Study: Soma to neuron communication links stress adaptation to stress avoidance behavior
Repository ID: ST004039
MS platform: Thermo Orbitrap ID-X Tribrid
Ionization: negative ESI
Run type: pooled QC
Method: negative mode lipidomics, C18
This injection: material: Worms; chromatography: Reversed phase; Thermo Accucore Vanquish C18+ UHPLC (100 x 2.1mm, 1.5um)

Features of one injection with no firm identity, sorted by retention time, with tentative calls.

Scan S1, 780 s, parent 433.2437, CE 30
strong (>30%): 59.0139 [C2H3O2-] 244.9758
medium (5-30%): 57.0345 [C3H5O-] 87.0090 [C3H3O3-] 143.0711 [C7H11O3-] 216.8701 71.0140 [C3H3O2-] 114.9020 55.9803 85.9609
Interpretation: Ion formula probably C21H37O9-. The spectrum may be mixed.

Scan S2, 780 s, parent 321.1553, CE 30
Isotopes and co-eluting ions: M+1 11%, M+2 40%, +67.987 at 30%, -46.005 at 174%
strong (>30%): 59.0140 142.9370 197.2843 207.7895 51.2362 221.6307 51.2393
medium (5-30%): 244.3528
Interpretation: Ion formula probably C14H25O8-. Much of the strong signal is not assigned to this ion.

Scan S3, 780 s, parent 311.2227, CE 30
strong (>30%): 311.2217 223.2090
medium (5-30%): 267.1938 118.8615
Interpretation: Composition C18H31O4-; not identified further. This scan alone may not settle the call. The spectrum may be mixed.

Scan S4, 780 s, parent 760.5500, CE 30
strong (>30%): 301.2172 [C20H29O2-] 253.2168 [C16H29O2-] 760.5419 [C41H79NO9P- (precursor)] 279.2333 [C18H31O2-]
medium (5-30%): 476.3149 [C24H47NO6P-] 280.2374 257.2282 [C19H29-] 458.3052 [C24H45NO5P-] 283.3261 132.1020 [C6H14NO2-]
Interpretation: A weak lead: PC O-32:2, C40H78NO7P, [M+HCOO]-. This scan alone may not settle the call. The spectrum may be mixed.

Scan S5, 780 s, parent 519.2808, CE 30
strong (>30%): 59.0139 [C2H3O2-]
medium (5-30%): 119.9718 87.6119
Interpretation: Ion formula probably C25H43O11-. This scan alone may not settle the call. The spectrum may be mixed.

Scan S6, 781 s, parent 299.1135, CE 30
strong (>30%): 59.0139 [C2H3O2-] 299.1130 [C14H19O7- (precursor)] 87.0088 [C3H3O3-] 57.0344 [C3H5O-] 113.0605 [C6H9O2-] 115.0957 143.0734
medium (5-30%): 221.9523
Interpretation: Composition C14H19O7-; not identified further. This scan alone may not settle the call. The spectrum may be mixed.

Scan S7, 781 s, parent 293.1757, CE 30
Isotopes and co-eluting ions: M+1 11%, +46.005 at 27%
strong (>30%): 193.1601 [C13H21O-] 249.1858 [C16H25O2- (loss of CO2)] 293.1790 [C17H25O4- (precursor)]
medium (5-30%): 188.3588
Interpretation: Likely formula C17H26O4 ([M-H]-, ion C17H25O4-). This scan alone may not settle the call.

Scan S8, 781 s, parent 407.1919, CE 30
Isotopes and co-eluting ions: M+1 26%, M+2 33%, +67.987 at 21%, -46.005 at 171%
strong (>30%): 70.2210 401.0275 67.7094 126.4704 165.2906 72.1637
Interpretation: Ion formula probably C18H31O10-. This scan alone may not settle the call. Much of the strong signal is not assigned to this ion.

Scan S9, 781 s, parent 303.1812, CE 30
strong (>30%): 59.0140 [C2H3O2-] 87.0089 [C3H3O3-]
medium (5-30%): 73.0295 [C3H5O2-] 57.0346 [C3H5O-] 185.0824 [C9H13O4-] 226.8379
Interpretation: Ion formula probably C15H27O6-. The spectrum may be mixed.

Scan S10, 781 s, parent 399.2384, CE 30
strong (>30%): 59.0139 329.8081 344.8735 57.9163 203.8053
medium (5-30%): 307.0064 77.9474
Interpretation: Composition C21H35O7-; not identified further. This scan alone may not settle the call. Much of the strong signal is not assigned to this ion. The spectrum may be mixed.

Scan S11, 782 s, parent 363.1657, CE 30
strong (>30%): 59.0139 [C2H3O2-] 113.0613 [C6H9O2-] 183.8751 99.0451 [C5H7O2-] 198.1286
medium (5-30%): 139.8944
Interpretation: Ion formula probably C16H27O9-. This scan alone may not settle the call. The spectrum may be mixed.

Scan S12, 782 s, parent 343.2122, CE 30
strong (>30%): 59.0138 [C2H3O2-] 87.0086 [C3H3O3-]
medium (5-30%): 56.0833 141.9631 85.0294 [C4H5O2-] 333.7635 233.9492
Interpretation: Ion formula probably C18H31O6-. The spectrum may be mixed.

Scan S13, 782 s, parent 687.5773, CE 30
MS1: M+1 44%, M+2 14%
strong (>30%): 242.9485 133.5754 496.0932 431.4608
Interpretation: Ion formula probably C40H79O8-. Much of the strong signal is not assigned to this ion.

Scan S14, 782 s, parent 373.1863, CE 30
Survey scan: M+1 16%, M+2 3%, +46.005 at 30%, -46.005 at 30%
strong (>30%): 59.0138 [C2H3O2-]
medium (5-30%): 113.0603 [C6H9O2-] 87.0088 [C3H3O3-] 195.0530 342.2534 198.1438 319.9258 313.1700 157.9938 186.8285
Interpretation: Composition C18H29O8-; not identified further. This scan alone may not settle the call.

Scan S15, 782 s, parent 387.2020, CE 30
strong (>30%): 59.0140 [C2H3O2-]
medium (5-30%): 387.2040 [C19H31O8- (precursor)] 111.7168 52.4533
Interpretation: Composition C19H31O8-; not identified further. This scan alone may not settle the call. The spectrum may be mixed.

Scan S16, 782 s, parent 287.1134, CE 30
strong (>30%): 59.0138 [C2H3O2-]
medium (5-30%): 227.9736 228.9820 203.9734 287.1136 [C13H19O7- (precursor)] 97.0660 [C6H9O-] 129.0564 [C6H9O3-] 113.0612 [C6H9O2-]
weak (<5%): 259.8812
Interpretation: Ion formula probably C13H19O7-. The spectrum may be mixed.

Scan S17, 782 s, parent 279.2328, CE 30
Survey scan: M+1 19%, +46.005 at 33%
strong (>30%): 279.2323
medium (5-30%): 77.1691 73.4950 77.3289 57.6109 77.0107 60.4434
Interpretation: Composition C18H31O2-; not identified further. Possibly formed in the source.

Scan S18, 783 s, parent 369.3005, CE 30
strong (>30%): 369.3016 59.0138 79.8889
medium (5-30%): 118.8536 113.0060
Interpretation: Composition C22H41O4-; not identified further. The spectrum may be mixed.

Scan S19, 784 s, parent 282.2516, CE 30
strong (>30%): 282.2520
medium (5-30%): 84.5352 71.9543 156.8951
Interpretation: Ion formula probably C18H33O2-. What was isolated is the M+1 isotope of that ion.

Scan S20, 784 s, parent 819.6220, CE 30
strong (>30%): 745.5700 281.2487 [C18H33O2-] 295.2642 [C19H35O2-] 255.2328 [C16H31O2-] 241.2173 [C15H29O2-] 282.2519 296.2676
medium (5-30%): 256.2367 168.0432 [C4H11NO4P-] 242.2205 269.2491 [C17H33O2-] 267.2326 [C17H31O2-] 270.2520 746.5803 744.5562 [C41H79NO8P- (loss of C3H9NO)] 268.2367
weak (<5%): 224.0696 [C7H15NO5P-] 282.2898 480.3128 281.2087 481.3153 296.3081
Interpretation: Ion formula probably C44H88N2O9P-. The spectrum may be mixed.

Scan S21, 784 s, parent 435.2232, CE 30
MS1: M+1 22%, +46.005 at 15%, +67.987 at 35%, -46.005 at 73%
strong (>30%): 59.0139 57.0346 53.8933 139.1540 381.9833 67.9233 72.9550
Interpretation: Composition C20H35O10-; not identified further. This scan alone may not settle the call. Much of the strong signal is not assigned to this ion.

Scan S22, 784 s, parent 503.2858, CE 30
strong (>30%): 59.0140 [C2H3O2-] 113.0607 [C6H9O2-]
medium (5-30%): 278.9932 231.8958 197.8590
Interpretation: Ion formula probably C25H43O10-. This ion alone may not settle the call. The spectrum may be mixed.
